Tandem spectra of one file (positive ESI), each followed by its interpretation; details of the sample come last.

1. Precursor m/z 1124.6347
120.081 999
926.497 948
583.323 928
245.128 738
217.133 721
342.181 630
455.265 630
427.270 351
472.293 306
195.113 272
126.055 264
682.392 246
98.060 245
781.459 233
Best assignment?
By mass alone: 126.055 C6H8NO2+, 120.081 C8H10N+, 98.060 C5H8NO+. Often a marker: 120.081 (phenylalanine immonium); isomers are possible. No confident formula. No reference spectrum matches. Collision energy 35.

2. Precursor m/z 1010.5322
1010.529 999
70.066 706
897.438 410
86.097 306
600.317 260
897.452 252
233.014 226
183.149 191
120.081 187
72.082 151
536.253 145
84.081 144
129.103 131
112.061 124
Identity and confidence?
By mass alone: 129.103 C6H13N2O+, 120.081 C8H10N+. Often a marker: 120.081 (phenylalanine immonium); isomers are possible. No confident formula. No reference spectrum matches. Collision energy 35.

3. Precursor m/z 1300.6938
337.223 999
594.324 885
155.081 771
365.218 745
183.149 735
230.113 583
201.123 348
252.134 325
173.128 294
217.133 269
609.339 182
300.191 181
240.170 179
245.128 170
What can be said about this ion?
Best ion formula, uncertain: C64H94N13O16+. Confidence 0.52. Collision energy 35.
Peak assignments: 300.191 = C14H26N3O4+ | 252.134 = C12H18N3O3+ | 245.128 = C14H17N2O2+ | 240.170 = C12H22N3O2+ | 230.113 = C9H16N3O4+ | 217.133 = C13H17N2O+ | 201.123 = C9H17N2O3+ | 183.149 = C10H19N2O+ | 173.128 = C8H17N2O2+ | 155.081 = C7H11N2O2+

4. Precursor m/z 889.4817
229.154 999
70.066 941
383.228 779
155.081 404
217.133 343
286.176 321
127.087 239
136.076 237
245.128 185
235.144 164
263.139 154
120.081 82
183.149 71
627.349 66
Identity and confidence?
[M+H]+ of C46H64N8O10; a weak lead is CCC(C)C(NC(=O)C1CCCN1C(=O)CNC(=O)C1CCCN1C(=O)C(Cc1ccccc1)NC(=O)C1CCCN1C(=O)C(Cc1ccc(O)cc1)NC(=O)C(N)C(C)C)C(=O)O or something close to it. Likely class: Carboxylic acids and derivatives. Confidence 0.52. Collision energy 35.
Peak assignments: 383.228 = C17H35O9+ | 286.176 = C13H24N3O4+ | 263.139 = C14H19N2O3+ | 245.128 = C14H17N2O2+ | 235.144 = C13H19N2O2+ | 229.154 = C11H21N2O3+ | 217.133 = C13H17N2O+ | 183.149 = C10H19N2O+ | 155.081 = C7H11N2O2+ | 136.076 = C8H10NO+ | 127.087 = C6H11N2O+ | 120.081 = C8H10N+ | 70.066 = C4H8N+
Candidates for C46H64N8O10 [M+H]+, with the chance of each: CCC(C)C(NC(=O)C1CCCN1C(=O)CNC(=O)C1CCCN1C(=O)C(Cc1ccccc1)NC(=O)C1CCCN1C(=O)C(Cc1ccc(O)cc1)NC(=O)C(N)C(C)C)C(=O)O: 23% | CCC(C)C(NC(=O)C1CCCN1C(=O)CNC(=O)C1CCCN1C(=O)C(Cc1ccccc1)NC(=O)C1CCCN1C(=O)C(NC(=O)C(N)Cc1ccc(O)cc1)C(C)C)C(=O)O (in silico): 3% | none of these: 74%

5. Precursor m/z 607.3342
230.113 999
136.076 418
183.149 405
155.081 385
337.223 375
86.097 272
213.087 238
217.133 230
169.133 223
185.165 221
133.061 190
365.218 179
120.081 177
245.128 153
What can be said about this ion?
By mass alone: 169.133 C9H17N2O+, 155.081 C7H11N2O2+, 136.076 C8H10NO+, 120.081 C8H10N+, 86.097 C5H12N+. Often a marker: 136.076 (tyrosine immonium), 120.081 (phenylalanine immonium), 86.097 (leucine or isoleucine immonium); isomers are possible. No confident formula. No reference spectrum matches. Collision energy 35.

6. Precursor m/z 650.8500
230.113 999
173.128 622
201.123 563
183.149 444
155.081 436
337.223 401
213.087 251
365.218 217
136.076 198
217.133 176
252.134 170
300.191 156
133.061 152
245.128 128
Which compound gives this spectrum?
By mass alone: 173.128 C8H17N2O2+, 155.081 C7H11N2O2+, 136.076 C8H10NO+. Often a marker: 136.076 (tyrosine immonium); isomers are possible. No confident formula. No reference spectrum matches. Collision energy 35.

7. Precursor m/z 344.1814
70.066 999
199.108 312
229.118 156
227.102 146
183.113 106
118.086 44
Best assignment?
[M+H]+ of C15H25N3O6; probably Pro-Glu-Val, CC(C)C(NC(=O)C(CCC(=O)O)NC(=O)C1CCCN1)C(=O)O or a near isomer. Confidence 0.77. Collision energy 35.
Peak assignments: 229.118 = C10H17N2O4+ | 227.102 = C10H15N2O4+ | 199.108 = C9H15N2O3+ | 183.113 = C9H15N2O2+ | 118.086 = C5H12NO2+ | 70.066 = C4H8N+
Candidates for C15H25N3O6 [M+H]+, with the chance of each: Pro-Glu-Val, CC(C)C(NC(=O)C(CCC(=O)O)NC(=O)C1CCCN1)C(=O)O: 77% | none of these: 23%

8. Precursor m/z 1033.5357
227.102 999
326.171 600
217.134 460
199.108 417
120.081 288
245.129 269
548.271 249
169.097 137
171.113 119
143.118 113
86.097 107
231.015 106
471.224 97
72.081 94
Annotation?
By mass alone: 171.113 C8H15N2O2+, 169.097 C8H13N2O2+, 143.118 C7H15N2O+, 120.081 C8H10N+. Often a marker: 120.081 (phenylalanine immonium); isomers are possible. No confident formula. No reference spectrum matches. Collision energy 35.

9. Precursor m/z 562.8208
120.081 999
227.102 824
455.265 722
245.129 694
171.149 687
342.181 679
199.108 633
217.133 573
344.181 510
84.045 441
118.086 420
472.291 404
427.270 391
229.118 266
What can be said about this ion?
By mass alone: 171.149 C9H19N2O+, 120.081 C8H10N+, 118.086 C5H12NO2+, 84.045 C4H6NO+. Often a marker: 120.081 (phenylalanine immonium), 84.045 (glutamate or glutamine fragment); isomers are possible. No confident formula. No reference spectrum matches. Collision energy 35.

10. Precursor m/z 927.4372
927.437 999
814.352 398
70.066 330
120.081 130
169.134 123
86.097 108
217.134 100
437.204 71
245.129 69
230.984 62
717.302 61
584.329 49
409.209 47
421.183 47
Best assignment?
Likely formula C46H64N8O10 ([M+K]+, ion C46H64KN8O10+). This ion alone may not settle the call. Confidence 0.78. Collision energy 35.
Peak assignments: 927.437 = C46H64KN8O10+ precursor | 814.352 = C40H53KN7O9+ | 245.129 = C14H17N2O2+ | 217.134 = C13H17N2O+ | 169.134 = C9H17N2O+ | 120.081 = C8H10N+ | 86.097 = C5H12N+ | 70.066 = C4H8N+

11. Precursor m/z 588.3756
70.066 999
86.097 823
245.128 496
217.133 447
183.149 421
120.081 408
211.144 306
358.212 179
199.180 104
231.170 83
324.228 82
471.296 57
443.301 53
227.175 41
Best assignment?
[M+H]+ of C31H49N5O6; a weak lead is CCC(C)C(NC(=O)C1CCCN1C(=O)C(N)Cc1ccccc1)C(=O)NC(CC(C)C)C(=O)NC(C(=O)O)C(C)C or something close to it. Likely class: Polypeptides. Confidence 0.53. Collision energy 35.
Peak assignments: 471.296 = C26H39N4O4+ | 358.212 = C20H28N3O3+ | 324.228 = C17H30N3O3+ | 245.128 = C14H17N2O2+ | 231.170 = C11H23N2O3+ | 227.175 = C12H23N2O2+ | 217.133 = C13H17N2O+ | 211.144 = C11H19N2O2+ | 199.180 = C11H23N2O+ | 183.149 = C10H19N2O+ | 120.081 = C8H10N+ | 86.097 = C5H12N+ | 70.066 = C4H8N+
Candidates for C31H49N5O6 [M+H]+, with the chance of each: CCC(C)C(NC(=O)C(NC(=O)C1CCCN1C(=O)C(N)Cc1ccccc1)C(C)CC)C(=O)NC(C(=O)O)C(C)C: 30% | CCC(C)C(NC(=O)C1CCCN1C(=O)C(N)Cc1ccccc1)C(=O)NC(CC(C)C)C(=O)NC(C(=O)O)C(C)C: 8% | none of these: 62%

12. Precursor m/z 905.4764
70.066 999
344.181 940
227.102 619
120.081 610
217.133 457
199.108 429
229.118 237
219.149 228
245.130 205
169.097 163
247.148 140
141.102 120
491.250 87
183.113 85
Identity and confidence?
[M+H]+ of C46H64N8O11; probably CC(NC(=O)C(NC(=O)C(N)Cc1ccccc1)C(C)C)C(=O)N1CCCC1C(=O)NC(Cc1ccccc1)C(=O)N1CCCC1C(=O)NC(CCC(=O)O)C(=O)NC(C(=O)O)C(C)C or a near isomer. Confidence 0.74. Collision energy 35.
Peak assignments: 344.181 = C15H26N3O6+ | 247.148 = C19H19+ | 229.118 = C10H17N2O4+ | 227.102 = C10H15N2O4+ | 219.149 = C13H19N2O+ | 217.133 = C13H17N2O+ | 199.108 = C9H15N2O3+ | 183.113 = C9H15N2O2+ | 169.097 = C8H13N2O2+ | 141.102 = C7H13N2O+ | 120.081 = C8H10N+ | 70.066 = C4H8N+
Candidates for C46H64N8O11 [M+H]+, with the chance of each: CC(NC(=O)C(NC(=O)C(N)Cc1ccccc1)C(C)C)C(=O)N1CCCC1C(=O)NC(Cc1ccccc1)C(=O)N1CCCC1C(=O)NC(CCC(=O)O)C(=O)NC(C(=O)O)C(C)C: 74% | none of these: 26%

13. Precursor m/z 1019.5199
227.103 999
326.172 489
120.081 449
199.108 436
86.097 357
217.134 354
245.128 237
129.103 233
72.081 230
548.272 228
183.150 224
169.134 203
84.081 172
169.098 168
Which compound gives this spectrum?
By mass alone: 169.134 C9H17N2O+, 169.098 C8H13N2O2+, 129.103 C6H13N2O+, 120.081 C8H10N+, 86.097 C5H12N+, 84.081 C5H10N+, 72.081 C4H10N+. Often a marker: 120.081 (phenylalanine immonium), 86.097 (leucine or isoleucine immonium), 84.081 (lysine or pipecolate immonium); isomers are possible. No confident formula. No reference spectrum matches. Collision energy 35.

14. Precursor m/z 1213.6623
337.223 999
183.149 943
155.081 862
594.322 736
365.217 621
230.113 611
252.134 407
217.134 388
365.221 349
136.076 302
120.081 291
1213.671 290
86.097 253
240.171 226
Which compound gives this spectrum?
[M+H]+ of C61H88N12O14; a weak lead is CCC(C)C(NC(=O)C1CCCN1C(=O)CNC(=O)C1CCCN1C(=O)C(Cc1ccccc1)NC(=O)C1CCCN1C(=O)C(Cc1ccc(O)cc1)NC(=O)C(NC(=O)C(N)CC(C)C)C(C)C)C(=O)N1CCCC1C(=O)NC(CC(N)=O)C(=O)O or something close to it. Confidence 0.51. Collision energy 35.
Peak assignments: 1213.671 = C61H89N12O14+ precursor | 365.221 = C19H25N8+ | 337.223 = C16H33O7+ | 252.134 = C12H18N3O3+ | 240.171 = C12H22N3O2+ | 230.113 = C9H16N3O4+ | 217.134 = C13H17N2O+ | 183.149 = C10H19N2O+ | 155.081 = C7H11N2O2+ | 136.076 = C8H10NO+ | 120.081 = C8H10N+ | 86.097 = C5H12N+
Candidates for C61H88N12O14 [M+H]+, with the chance of each: CCC(C)C(NC(=O)C1CCCN1C(=O)CNC(=O)C1CCCN1C(=O)C(Cc1ccccc1)NC(=O)C1CCCN1C(=O)C(Cc1ccc(O)cc1)NC(=O)C(NC(=O)C(N)CC(C)C)C(C)C)C(=O)N1CCCC1C(=O)NC(CC(N)=O)C(=O)O: 29% | none of these: 71%

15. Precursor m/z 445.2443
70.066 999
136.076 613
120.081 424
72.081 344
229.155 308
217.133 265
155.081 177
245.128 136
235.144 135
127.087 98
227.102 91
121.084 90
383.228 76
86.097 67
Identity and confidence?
By mass alone: 155.081 C7H11N2O2+, 136.076 C8H10NO+, 127.087 C6H11N2O+, 120.081 C8H10N+, 86.097 C5H12N+. Often a marker: 136.076 (tyrosine immonium), 120.081 (phenylalanine immonium); isomers are possible. No confident formula. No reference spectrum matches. Collision energy 35.

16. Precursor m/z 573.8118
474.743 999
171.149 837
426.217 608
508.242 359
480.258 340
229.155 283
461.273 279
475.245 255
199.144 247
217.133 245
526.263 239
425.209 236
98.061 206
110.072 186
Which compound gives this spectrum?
By mass alone: 171.149 C9H19N2O+, 110.072 C5H8N3+, 98.061 C5H8NO+. Often a marker: 110.072 (histidine immonium); isomers are possible. No confident formula. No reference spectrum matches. Collision energy 35.

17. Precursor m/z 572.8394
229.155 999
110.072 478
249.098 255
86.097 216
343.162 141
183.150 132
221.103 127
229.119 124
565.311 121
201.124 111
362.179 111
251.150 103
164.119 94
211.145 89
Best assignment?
By mass alone: 164.119 C9H14N3+, 110.072 C5H8N3+. Often a marker: 110.072 (histidine immonium); isomers are possible. No confident formula. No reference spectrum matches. Collision energy 35.

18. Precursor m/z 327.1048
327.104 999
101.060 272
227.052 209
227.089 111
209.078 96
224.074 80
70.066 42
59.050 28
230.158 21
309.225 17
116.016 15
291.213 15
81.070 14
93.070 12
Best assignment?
By mass alone: 101.060 C5H9O2+, 81.070 C6H9+. No confident formula. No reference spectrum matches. Collision energy 35.

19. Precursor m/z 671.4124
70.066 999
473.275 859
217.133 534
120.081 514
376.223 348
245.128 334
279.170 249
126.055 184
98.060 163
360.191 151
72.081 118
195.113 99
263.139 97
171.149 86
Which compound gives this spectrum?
[M+H]+ of C35H54N6O7; a weak lead is CC(C)CC(NC(=O)C(Cc1ccccc1)NC(=O)C1CCCN1C(=O)C1CCCN1C(=O)C(NC(=O)C(N)C(C)C)C(C)C)C(=O)O or something close to it. Confidence 0.61. Collision energy 35.
Peak assignments: 473.275 = C25H37N4O5+ | 376.223 = C20H30N3O4+ | 279.170 = C15H23N2O3+ | 263.139 = C14H19N2O3+ | 245.128 = C14H17N2O2+ | 217.133 = C13H17N2O+ | 195.113 = C10H15N2O2+ | 171.149 = C9H19N2O+ | 126.055 = C6H8NO2+ | 120.081 = C8H10N+ | 98.060 = C5H8NO+ | 72.081 = C4H10N+ | 70.066 = C4H8N+
Candidates for C35H54N6O7 [M+H]+, with the chance of each: CC(C)CC(NC(=O)C(Cc1ccccc1)NC(=O)C1CCCN1C(=O)C1CCCN1C(=O)C(NC(=O)C(N)C(C)C)C(C)C)C(=O)O: 61% | CCC(C)C(NC(=O)C(Cc1ccccc1)NC(=O)C1CCCN1C(=O)C1CCCN1C(=O)C(NC(=O)C(N)C(C)C)C(C)C)C(=O)O (in silico): 4% | none of these: 35%

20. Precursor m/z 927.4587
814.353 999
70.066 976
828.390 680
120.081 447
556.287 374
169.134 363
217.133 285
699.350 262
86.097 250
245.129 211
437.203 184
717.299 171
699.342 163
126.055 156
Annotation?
[M+Na]+ of C46H64N8O11; a weak lead is CC(NC(=O)C(NC(=O)C(N)Cc1ccccc1)C(C)C)C(=O)N1CCCC1C(=O)NC(Cc1ccccc1)C(=O)N1CCCC1C(=O)NC(CCC(=O)O)C(=O)NC(C(=O)O)C(C)C or something close to it. This ion alone may not settle the call. Confidence 0.69. Collision energy 35.
Peak assignments: 828.390 = C41H55N7NaO10+ | 245.129 = C14H17N2O2+ | 217.133 = C13H17N2O+ | 169.134 = C9H17N2O+ | 126.055 = C6H8NO2+ | 120.081 = C8H10N+ | 86.097 = C5H12N+ | 70.066 = C4H8N+

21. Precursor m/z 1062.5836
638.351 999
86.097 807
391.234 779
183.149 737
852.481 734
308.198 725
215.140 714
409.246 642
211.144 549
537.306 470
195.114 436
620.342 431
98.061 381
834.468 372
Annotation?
No confident formula. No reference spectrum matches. Collision energy 35.

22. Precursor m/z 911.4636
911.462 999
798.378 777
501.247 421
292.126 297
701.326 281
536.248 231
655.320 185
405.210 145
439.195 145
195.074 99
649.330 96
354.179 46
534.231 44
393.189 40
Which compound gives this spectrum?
[M+Na]+ of C46H64N8O10; a weak lead is CCC(C)C(NC(=O)C1CCCN1C(=O)CNC(=O)C1CCCN1C(=O)C(Cc1ccccc1)NC(=O)C1CCCN1C(=O)C(Cc1ccc(O)cc1)NC(=O)C(N)C(C)C)C(=O)O or something close to it. Confidence 0.54. Collision energy 35.
Peak assignments: 911.462 = C46H64N8NaO10+ precursor | 798.378 = C40H53N7NaO9+
Candidates for C46H64N8O10 [M+Na]+, with the chance of each: CCC(C)C(NC(=O)C1CCCN1C(=O)CNC(=O)C1CCCN1C(=O)C(Cc1ccccc1)NC(=O)C1CCCN1C(=O)C(Cc1ccc(O)cc1)NC(=O)C(N)C(C)C)C(=O)O: 54% | none of these: 46%

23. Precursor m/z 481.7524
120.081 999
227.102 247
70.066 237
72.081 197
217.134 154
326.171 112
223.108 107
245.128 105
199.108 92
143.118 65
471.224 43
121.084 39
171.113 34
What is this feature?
By mass alone: 143.118 C7H15N2O+, 120.081 C8H10N+. Often a marker: 120.081 (phenylalanine immonium); isomers are possible. No confident formula. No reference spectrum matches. Collision energy 35.

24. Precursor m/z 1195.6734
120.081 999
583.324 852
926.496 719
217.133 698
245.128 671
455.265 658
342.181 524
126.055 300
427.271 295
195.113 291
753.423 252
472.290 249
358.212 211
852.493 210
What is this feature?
By mass alone: 126.055 C6H8NO2+, 120.081 C8H10N+. Often a marker: 120.081 (phenylalanine immonium); isomers are possible. No confident formula. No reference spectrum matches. Collision energy 35.

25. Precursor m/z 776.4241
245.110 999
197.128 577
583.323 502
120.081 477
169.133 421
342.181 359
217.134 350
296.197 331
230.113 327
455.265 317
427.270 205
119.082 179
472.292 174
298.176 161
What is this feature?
By mass alone: 169.133 C9H17N2O+, 120.081 C8H10N+, 119.082 C4H11N2O2+. Often a marker: 120.081 (phenylalanine immonium); isomers are possible. No confident formula. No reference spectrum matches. Collision energy 35.

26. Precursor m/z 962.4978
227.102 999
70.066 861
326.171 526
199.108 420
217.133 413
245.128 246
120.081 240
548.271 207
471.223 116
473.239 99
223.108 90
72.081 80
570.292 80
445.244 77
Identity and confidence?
Likely formula C48H67N9O12 ([M+H]+, ion C48H68N9O12+). Confidence 0.89. Collision energy 35.
Peak assignments: 326.171 = C15H24N3O5+ | 245.128 = C14H17N2O2+ | 227.102 = C10H15N2O4+ | 223.108 = C11H15N2O3+ | 217.133 = C13H17N2O+ | 199.108 = C9H15N2O3+ | 120.081 = C8H10N+ | 72.081 = C4H10N+ | 70.066 = C4H8N+
Candidates for C48H67N9O12 [M+H]+, with the chance of each: CC(NC(=O)C(N)C(C)C)C(=O)N1CCCC1C(=O)NC(Cc1ccccc1)C(=O)N1CCCC1C(=O)NC(CCC(=O)O)C(=O)NC(C(=O)NC(Cc1ccccc1)C(=O)NCC(=O)O)C(C)C (in silico): 10% | none of these: 90%

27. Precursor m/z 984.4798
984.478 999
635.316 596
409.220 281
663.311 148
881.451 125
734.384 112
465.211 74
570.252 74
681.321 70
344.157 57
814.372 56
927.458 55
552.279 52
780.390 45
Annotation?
Best ion formula, uncertain: C48H67N9NaO12+. Confidence 0.74. Collision energy 35.
Peak assignments: 984.478 = C48H67N9NaO12+ precursor | 927.458 = C46H64N8NaO11+ | 881.451 = C42H64N7NaO12+•

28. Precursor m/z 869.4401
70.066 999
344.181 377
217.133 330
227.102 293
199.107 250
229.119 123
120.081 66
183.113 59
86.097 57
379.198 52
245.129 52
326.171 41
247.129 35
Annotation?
Best ion formula, uncertain: C42H61N8O12+. Confidence 0.74. Collision energy 35.
Peak assignments: 344.181 = C15H26N3O6+ | 245.129 = C14H17N2O2+ | 229.119 = C10H17N2O4+ | 227.102 = C10H15N2O4+ | 217.133 = C13H17N2O+ | 199.107 = C9H15N2O3+ | 183.113 = C9H15N2O2+ | 120.081 = C8H10N+ | 86.097 = C5H12N+ | 70.066 = C4H8N+

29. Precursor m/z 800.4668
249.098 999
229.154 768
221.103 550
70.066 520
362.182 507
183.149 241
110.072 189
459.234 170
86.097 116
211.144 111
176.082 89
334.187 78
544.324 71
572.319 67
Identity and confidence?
Best ion formula, uncertain: C39H62N9O9+. Confidence 0.54. Collision energy 35.
Peak assignments: 572.319 = C28H42N7O6+ | 334.187 = C15H28NO7+ | 229.154 = C11H21N2O3+ | 211.144 = C11H19N2O2+ | 183.149 = C10H19N2O+ | 176.082 = C9H10N3O+ | 110.072 = C5H8N3+ | 86.097 = C5H12N+ | 70.066 = C4H8N+
